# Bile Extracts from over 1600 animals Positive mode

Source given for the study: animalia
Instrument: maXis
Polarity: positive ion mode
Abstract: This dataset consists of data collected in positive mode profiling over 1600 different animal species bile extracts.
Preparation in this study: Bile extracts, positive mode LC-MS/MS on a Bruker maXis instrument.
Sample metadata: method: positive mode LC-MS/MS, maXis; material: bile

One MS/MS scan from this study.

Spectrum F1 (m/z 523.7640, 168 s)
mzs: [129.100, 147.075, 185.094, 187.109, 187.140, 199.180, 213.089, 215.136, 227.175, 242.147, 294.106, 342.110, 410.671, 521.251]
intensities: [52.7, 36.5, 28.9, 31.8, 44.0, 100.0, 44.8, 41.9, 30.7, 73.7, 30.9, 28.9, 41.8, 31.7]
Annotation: Low-mass fragments fit 147.075 C5H11N2O3+. No confident formula. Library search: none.
